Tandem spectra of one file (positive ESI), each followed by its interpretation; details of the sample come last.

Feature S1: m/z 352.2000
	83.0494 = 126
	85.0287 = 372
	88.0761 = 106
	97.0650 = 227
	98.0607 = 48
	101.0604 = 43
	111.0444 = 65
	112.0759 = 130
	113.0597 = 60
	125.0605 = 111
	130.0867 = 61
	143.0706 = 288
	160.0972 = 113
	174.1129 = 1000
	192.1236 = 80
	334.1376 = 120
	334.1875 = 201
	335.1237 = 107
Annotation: Small ions: 174.1129 C8H16NO3+, 160.0972 C7H14NO3+, 143.0706 C7H11O3+, 130.0867 C6H12NO2+, 113.0597 C6H9O2+, 112.0759 C6H10NO+, 111.0444 C6H7O2+, 97.0650 C6H9O+, 88.0761 C4H10NO+, 85.0287 C4H5O2+, 83.0494 C5H7O+. Eluted at 138 s.

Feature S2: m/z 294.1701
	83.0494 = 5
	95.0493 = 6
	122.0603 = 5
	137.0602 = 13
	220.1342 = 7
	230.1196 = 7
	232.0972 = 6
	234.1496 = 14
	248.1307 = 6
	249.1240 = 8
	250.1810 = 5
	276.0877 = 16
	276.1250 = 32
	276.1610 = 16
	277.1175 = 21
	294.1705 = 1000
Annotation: Tentative composition C16H24NO4+. Eluted at 139 s.

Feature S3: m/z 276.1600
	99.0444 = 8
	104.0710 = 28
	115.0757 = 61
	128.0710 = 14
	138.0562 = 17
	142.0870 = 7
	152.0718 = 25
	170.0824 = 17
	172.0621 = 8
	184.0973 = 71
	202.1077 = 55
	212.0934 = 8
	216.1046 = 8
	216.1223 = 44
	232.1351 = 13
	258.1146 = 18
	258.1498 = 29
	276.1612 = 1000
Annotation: Tentative composition C16H22NO3+. Eluted at 139 s.
Peaks:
- 276.1612 = C16H22NO3+ precursor
- 258.1498 = C16H20NO2+ loss of H2O
- 184.0973 = C9H14NO3+ loss of C7H8
- 152.0718 = C8H10NO2+
- 142.0870 = C7H12NO2+
- 128.0710 = C6H10NO2+
- 115.0757 = C6H11O2+
- 104.0710 = C4H10NO2+
- 99.0444 = C5H7O2+

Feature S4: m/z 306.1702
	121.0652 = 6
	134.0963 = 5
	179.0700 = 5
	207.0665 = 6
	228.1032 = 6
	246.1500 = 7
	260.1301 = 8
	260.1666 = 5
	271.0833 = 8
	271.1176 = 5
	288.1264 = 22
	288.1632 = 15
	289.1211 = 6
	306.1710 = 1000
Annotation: Tentative composition C17H24NO4+. Eluted at 140 s.

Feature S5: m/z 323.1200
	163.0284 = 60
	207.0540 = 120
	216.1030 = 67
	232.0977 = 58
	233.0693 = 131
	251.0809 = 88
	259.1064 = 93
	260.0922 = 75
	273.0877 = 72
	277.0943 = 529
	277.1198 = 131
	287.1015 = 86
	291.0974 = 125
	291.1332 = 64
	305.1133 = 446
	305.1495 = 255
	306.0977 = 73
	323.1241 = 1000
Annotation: No confident match or formula. Eluted at 142 s.

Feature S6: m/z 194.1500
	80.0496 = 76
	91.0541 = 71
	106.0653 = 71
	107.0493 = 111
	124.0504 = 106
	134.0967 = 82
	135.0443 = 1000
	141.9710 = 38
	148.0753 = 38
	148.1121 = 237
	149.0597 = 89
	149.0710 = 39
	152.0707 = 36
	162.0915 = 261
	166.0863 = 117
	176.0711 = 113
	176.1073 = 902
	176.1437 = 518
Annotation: Unassigned. Eluted at 143 s.

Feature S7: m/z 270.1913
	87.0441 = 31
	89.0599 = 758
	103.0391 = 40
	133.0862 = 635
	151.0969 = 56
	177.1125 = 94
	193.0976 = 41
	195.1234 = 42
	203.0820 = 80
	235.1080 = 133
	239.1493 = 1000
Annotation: Ion C11H28NO6+, likely [M+NH4]+ of C11H24O6; structure open. Eluted at 144 s.
Peaks:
- 239.1493 = C10H23O6+ loss of CH5N
- 195.1234 = C8H19O5+ loss of C3H9NO
- 177.1125 = C8H17O4+ loss of C3H11NO2
- 151.0969 = C6H15O4+
- 133.0862 = C6H13O3+
- 103.0391 = C4H7O3+
- 89.0599 = C4H9O2+
Chance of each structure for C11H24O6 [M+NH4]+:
- 2,5,8,11,14-Pentaoxahexadecan-16-ol, COCCOCCOCCOCCOCCO 10%
- other 90%

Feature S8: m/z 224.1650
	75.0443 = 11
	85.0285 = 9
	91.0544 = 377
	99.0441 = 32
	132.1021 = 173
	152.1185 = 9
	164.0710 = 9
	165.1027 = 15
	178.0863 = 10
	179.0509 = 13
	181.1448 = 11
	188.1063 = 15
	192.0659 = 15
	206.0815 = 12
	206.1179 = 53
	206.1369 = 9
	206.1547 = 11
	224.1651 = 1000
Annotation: Tentative composition C13H22NO2+. Likely class: Benzene and substituted derivatives. Eluted at 144 s.
Peaks:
- 224.1651 = C13H22NO2+ precursor
- 132.1021 = C6H14NO2+ loss of C7H8
- 99.0441 = C5H7O2+
- 91.0544 = C7H7+

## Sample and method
Source given for the study: environmental samples
Instrument: Q Exactive
Material: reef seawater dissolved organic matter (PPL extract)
Setting: coral reef, Moorea
Extract: solid-phase extraction (PPL)
Dataset: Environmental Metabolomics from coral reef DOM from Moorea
